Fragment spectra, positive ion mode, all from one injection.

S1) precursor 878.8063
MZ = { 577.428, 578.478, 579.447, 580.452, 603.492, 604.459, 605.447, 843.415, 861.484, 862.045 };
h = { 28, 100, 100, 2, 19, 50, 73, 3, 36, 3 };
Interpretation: Best ion formula, uncertain: C55H106NO6+. The selected precursor is its M+2 isotope peak. Observed at 25.7 min.

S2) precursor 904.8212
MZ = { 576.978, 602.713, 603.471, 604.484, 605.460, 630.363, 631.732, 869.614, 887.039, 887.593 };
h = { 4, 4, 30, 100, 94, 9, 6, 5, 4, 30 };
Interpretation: Best ion formula, uncertain: C57H108NO6+. The selected precursor is its M+2 isotope peak. Observed at 25.7 min.

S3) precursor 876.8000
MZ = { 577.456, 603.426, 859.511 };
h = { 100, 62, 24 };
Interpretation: Best ion formula, uncertain: C55H106NO6+. Much of the strong signal is not assigned to this ion. Observed at 25.8 min.

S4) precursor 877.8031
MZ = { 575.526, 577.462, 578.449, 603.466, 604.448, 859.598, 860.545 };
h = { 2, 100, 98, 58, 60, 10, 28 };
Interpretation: Best ion formula, uncertain: C55H106NO6+. The selected precursor is its M+1 isotope peak. Observed at 25.8 min.

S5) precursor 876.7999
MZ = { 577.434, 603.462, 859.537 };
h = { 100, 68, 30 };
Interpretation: Best ion formula, uncertain: C55H106NO6+. Much of the strong signal is not assigned to this ion. Observed at 25.9 min.

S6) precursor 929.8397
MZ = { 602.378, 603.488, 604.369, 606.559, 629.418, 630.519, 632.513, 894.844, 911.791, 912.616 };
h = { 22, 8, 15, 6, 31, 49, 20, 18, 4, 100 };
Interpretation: Best ion formula, uncertain: C59H110NO6+. The selected precursor is its M+1 isotope peak. Observed at 26.0 min.

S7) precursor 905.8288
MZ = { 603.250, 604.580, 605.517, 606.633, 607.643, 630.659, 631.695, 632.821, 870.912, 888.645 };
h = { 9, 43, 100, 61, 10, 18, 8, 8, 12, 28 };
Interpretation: Best ion formula, uncertain: C57H110NO6+. Observed at 26.1 min.

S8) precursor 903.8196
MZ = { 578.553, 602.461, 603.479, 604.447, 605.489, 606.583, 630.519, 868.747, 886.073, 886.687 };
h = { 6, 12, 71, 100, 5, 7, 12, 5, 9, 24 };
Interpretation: Best ion formula, uncertain: C57H108NO6+. The selected precursor is its M+1 isotope peak. Observed at 26.2 min.

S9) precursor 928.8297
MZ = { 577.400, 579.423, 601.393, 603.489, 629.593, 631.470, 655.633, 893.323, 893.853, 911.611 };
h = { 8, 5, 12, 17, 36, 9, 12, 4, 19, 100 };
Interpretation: The ion is C59H110NO6+. This scan alone may not settle the call. Much of the strong signal is not assigned to this ion. Observed at 26.3 min.

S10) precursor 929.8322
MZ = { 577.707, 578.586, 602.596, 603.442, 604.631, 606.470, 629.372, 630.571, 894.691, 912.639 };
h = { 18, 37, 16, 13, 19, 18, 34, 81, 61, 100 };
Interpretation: Best ion formula, uncertain: C59H110NO6+. The selected precursor is its M+1 isotope peak. Observed at 26.5 min.

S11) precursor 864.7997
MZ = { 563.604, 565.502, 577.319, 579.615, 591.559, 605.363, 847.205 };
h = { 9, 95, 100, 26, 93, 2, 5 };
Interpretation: The ion is C54H106NO6+. Class: Glycerolipids. This scan alone may not settle the call. Estimated probability 0.96. Observed at 26.7 min.

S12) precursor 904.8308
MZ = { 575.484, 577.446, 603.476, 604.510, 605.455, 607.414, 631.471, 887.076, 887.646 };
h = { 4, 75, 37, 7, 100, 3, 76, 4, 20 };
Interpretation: Best ion formula, uncertain: C57H110NO6+. Much of the strong signal is not assigned to this ion. Observed at 26.8 min.

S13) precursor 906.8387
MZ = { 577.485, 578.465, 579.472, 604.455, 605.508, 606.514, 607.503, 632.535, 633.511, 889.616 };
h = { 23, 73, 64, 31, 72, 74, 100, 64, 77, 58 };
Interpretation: Best ion formula, uncertain: C57H112NO6+. This scan alone may not settle the call. Much of the strong signal is not assigned to this ion. Observed at 26.9 min.

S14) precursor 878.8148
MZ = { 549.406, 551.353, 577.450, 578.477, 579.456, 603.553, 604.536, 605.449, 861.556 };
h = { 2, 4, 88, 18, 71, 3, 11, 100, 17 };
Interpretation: Best ion formula, uncertain: C55H108NO6+. Much of the strong signal is not assigned to this ion. Observed at 27.0 min.

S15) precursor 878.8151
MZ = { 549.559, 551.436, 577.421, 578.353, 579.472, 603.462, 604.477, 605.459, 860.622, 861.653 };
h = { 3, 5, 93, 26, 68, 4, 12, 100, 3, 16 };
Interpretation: Best ion formula, uncertain: C55H108NO6+. This scan alone may not settle the call. Much of the strong signal is not assigned to this ion. Observed at 27.0 min.

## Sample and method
Organism: Mus musculus
Mass spectrometer: LTQ-FT Thermo Scientific
Preparation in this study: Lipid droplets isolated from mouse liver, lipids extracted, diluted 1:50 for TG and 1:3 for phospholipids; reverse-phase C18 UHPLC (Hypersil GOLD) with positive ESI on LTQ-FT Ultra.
Genotype: wild type
Method: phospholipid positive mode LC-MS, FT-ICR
Material: hepatocyte lipid droplets
Treatment: fed high-fat diet
Dataset: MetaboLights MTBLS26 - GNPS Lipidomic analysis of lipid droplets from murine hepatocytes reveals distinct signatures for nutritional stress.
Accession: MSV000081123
